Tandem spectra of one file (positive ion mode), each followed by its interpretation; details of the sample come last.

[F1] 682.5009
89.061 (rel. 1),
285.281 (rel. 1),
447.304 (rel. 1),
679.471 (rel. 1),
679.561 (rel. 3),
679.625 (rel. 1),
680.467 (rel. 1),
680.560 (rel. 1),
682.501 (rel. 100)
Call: Likely inorganic or metal-containing ion. (p = 0.80). RT 723 s.

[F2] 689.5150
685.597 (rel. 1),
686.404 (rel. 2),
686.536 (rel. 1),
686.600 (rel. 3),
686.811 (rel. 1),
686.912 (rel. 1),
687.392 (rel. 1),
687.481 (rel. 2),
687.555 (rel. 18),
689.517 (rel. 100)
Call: Likely inorganic or metal-containing ion. (p = 0.80). RT 748 s.

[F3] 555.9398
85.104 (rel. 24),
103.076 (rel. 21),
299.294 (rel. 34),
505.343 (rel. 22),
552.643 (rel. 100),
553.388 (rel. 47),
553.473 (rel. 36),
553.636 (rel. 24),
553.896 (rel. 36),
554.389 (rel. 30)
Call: Low-mass fragments fit 103.076 C5H11O2+. No confident formula. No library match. RT 724 s.

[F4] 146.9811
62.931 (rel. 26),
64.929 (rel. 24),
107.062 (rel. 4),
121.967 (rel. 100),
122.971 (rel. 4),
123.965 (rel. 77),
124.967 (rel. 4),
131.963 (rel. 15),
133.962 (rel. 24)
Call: Likely inorganic or metal-containing ion. (p = 0.80). RT 787 s.

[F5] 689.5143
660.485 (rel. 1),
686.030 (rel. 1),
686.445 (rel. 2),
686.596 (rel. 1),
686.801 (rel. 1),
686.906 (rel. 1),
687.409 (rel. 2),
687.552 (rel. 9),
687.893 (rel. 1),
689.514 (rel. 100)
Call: Likely inorganic or metal-containing ion. A better scan would help confirm this. (p = 0.78). RT 750 s.

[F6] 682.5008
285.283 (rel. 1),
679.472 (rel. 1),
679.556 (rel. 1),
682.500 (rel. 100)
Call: Likely inorganic or metal-containing ion. A better scan would help confirm this. (p = 0.78). RT 727 s.

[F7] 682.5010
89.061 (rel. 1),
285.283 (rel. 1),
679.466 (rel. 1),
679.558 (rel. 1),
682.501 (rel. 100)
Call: Likely inorganic or metal-containing ion. A better scan would help confirm this. (p = 0.78). RT 728 s.

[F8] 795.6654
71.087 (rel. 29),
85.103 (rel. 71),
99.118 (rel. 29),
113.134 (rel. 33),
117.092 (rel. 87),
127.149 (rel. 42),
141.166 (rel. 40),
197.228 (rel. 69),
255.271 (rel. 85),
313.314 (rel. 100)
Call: No confident formula. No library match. RT 677 s.

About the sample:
Source given for the study: food metagenome
Acquired on: maXis
Sample: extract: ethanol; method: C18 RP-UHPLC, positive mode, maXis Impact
Data set: GFOP - Food - Plate8 normalLQ
